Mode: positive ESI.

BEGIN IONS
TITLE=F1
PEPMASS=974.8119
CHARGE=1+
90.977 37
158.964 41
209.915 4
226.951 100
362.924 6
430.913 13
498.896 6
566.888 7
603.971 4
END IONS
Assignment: Reads as salt cluster ion (C14H10O24F6Na13+). RT = 1222 s

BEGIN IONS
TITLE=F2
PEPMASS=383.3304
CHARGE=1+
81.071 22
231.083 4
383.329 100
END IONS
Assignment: Best ion formula, uncertain: C27H43O+. Likely class: Steroids and steroid derivatives. This scan alone may not settle the call. RT = 1266 s.
Peak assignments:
- 383.329 C27H43O+ precursor
- 81.071 C6H9+
Ranked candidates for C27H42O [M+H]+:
- CC(C)CCCC(C)C1CCC2C3CC=C4C(=O)C=CCC4(C)C3CCC12C (27%)
- CC(C)CCCC(C)C1CCC2C3C(C=O)=C4C=CCCC4(C)C3CCC12C (8%)
- CC(C)CCCC(C)C1CCC2C3CC=C4C=C(O)C=CC4(C)C3CCC12C (7%)
- CC(C)CCCC(C)C1CCC2C3C=CC4CC(=O)C=CC4(C)C3CCC12C (5%)
- something else (53%)

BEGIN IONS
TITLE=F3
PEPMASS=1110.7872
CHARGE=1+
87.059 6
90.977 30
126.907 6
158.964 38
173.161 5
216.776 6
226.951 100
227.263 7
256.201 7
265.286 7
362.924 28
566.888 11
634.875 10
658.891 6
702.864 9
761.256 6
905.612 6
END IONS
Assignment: Reads as salt cluster ion (C16H12O28F6Na15+). RT = 1230 s

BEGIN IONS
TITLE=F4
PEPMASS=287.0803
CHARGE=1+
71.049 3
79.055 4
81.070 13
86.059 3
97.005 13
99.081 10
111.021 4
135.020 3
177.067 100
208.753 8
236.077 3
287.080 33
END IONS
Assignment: Tentatively CCC1(COP(C)(=O)OC)COP(C)(=O)OC1 or a related isomer (C9H20O6P2, [M+H]+). Likely class: Organooxygen compounds. RT = 1223 s.
Peak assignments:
- 287.080 C9H21O6P2+ precursor
- 177.067 C7H14O3P+ loss of C2H7O3P
- 111.021 C2H8O3P+ loss of C7H13O3P
- 99.081 C6H11O+ loss of C3H10O5P2
- 97.005 CH6O3P+ loss of C8H15O3P
- 81.070 C6H9+
- 79.055 C6H7+
Ranked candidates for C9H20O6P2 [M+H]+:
- CCC1(COP(C)(=O)OC)COP(C)(=O)OC1 (45%)
- something else (55%)

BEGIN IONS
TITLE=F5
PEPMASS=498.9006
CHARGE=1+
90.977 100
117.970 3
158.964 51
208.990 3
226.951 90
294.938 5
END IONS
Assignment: Reads as salt cluster ion (C7H3O10F6Na6+). RT = 1237 s

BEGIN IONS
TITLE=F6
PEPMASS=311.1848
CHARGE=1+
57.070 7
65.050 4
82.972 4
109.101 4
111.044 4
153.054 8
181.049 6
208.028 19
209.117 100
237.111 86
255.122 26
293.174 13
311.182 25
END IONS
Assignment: C17H27O5+; most likely C17H26O5 as [M+H]+. No structure assigned. RT = 1224 s.
Peak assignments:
- 311.182 C17H27O5+ precursor
- 255.122 C13H19O5+ loss of C4H8
- 237.111 C13H17O4+ loss of C4H10O
- 209.117 C12H17O3+ loss of C5H10O2
- 181.049 C9H9O4+ loss of C8H18O
- 153.054 C8H9O3+ loss of C9H18O2
- 109.101 C8H13+
- 57.070 C4H9+

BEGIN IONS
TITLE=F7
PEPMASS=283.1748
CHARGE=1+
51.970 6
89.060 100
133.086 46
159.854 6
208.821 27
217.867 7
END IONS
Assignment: [M+H]+ of C12H26O7; best candidate, uncertain: Hexaethylene glycol, OCCOCCOCCOCCOCCOCCO. Likely class: Organooxygen compounds. RT = 1242 s.
Peak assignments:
- 133.086 C6H13O3+ loss of C6H14O4
- 89.060 C4H9O2+ loss of C8H18O5
Ranked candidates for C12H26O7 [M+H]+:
- Hexaethylene glycol, OCCOCCOCCOCCOCCOCCO (62%)
- something else (38%)

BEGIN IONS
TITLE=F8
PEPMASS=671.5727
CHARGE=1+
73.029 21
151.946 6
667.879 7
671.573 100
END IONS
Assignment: Likely the lipid CE 18:2 (C45H76O2, [M+Na]+). This ion alone may not settle the call. RT = 1217 s.
Peak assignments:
- 671.573 C45H76NaO2+ precursor
- 73.029 C3H5O2+

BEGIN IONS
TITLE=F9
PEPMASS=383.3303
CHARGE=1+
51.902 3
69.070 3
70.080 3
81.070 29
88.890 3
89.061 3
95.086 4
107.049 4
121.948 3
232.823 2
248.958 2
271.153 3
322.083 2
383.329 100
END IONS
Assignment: Best ion formula, uncertain: C27H43O+. RT = 1230 s.
Peak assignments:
- 383.329 C27H43O+ precursor
- 107.049 C7H7O+
- 95.086 C7H11+
- 81.070 C6H9+
- 69.070 C5H9+
Ranked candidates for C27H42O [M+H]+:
- 3,5-cholestadien-7-one, CC(C)CCCC(C)C1CCC2C3C(=O)C=C4C=CCCC4(C)C3CCC12C (29%)
- CC(C)CCCC(C)C1CCC2C3C(C=O)=C4C=CCCC4(C)C3CCC12C (9%)
- CC(C)CCCC(C)C1CCC2C3CC(=O)C4=CC=CCC4(C)C3CCC12C (4%)
- something else (58%)

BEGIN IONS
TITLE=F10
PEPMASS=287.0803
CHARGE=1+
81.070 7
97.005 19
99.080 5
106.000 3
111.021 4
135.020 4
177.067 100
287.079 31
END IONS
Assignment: Tentatively CCC1(COP(C)(=O)OC)COP(C)(=O)OC1 or a related isomer (C9H20O6P2, [M+H]+). Likely class: Organooxygen compounds. RT = 1196 s.
Peak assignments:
- 287.079 C9H21O6P2+ precursor
- 177.067 C7H14O3P+ loss of C2H7O3P
- 99.080 C6H11O+ loss of C3H10O5P2
- 97.005 CH6O3P+ loss of C8H15O3P
- 81.070 C6H9+
Ranked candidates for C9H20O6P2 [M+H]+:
- CCC1(COP(C)(=O)OC)COP(C)(=O)OC1 (46%)
- something else (54%)

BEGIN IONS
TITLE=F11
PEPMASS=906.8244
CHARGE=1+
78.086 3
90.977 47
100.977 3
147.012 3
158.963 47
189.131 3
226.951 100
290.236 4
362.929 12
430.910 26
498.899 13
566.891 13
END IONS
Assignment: Reads as salt cluster ion (C13H13O26Na14+). This scan alone may not settle the call. RT = 1229 s

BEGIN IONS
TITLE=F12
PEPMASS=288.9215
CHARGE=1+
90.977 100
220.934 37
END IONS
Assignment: Reads as inorganic or metal-containing ion. RT = 1264 s

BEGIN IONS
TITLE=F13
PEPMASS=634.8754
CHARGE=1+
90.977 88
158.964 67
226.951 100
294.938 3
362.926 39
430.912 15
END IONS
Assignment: Reads as inorganic or metal-containing ion. RT = 1222 s

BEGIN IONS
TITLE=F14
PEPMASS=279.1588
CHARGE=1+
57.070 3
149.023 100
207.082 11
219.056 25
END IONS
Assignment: Tentatively Dibutyl phthalate, CCCCOC(=O)c1ccccc1C(=O)OCCCC or a related isomer (C16H22O4, [M+H]+). Likely class: Benzene and substituted derivatives. RT = 1232 s.
Peak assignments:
- 149.023 C8H5O3+ loss of C8H18O
Ranked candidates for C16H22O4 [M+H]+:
- Dibutyl phthalate, CCCCOC(=O)c1ccccc1C(=O)OCCCC (51%)
- Diisobutyl phthalate, CC(C)COC(=O)c1ccccc1C(=O)OCC(C)C (6%)
- something else (43%)

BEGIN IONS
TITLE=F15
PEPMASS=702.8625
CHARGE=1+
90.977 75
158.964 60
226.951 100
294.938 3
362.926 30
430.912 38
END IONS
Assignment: Reads as salt cluster ion (C10H10O20Na11+). This scan alone may not settle the call. RT = 1215 s

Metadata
Species: Homo sapiens
Acquired on: Q-Exactive HF
Sample metadata: treatment: after mindfulness training; time: after training
Project: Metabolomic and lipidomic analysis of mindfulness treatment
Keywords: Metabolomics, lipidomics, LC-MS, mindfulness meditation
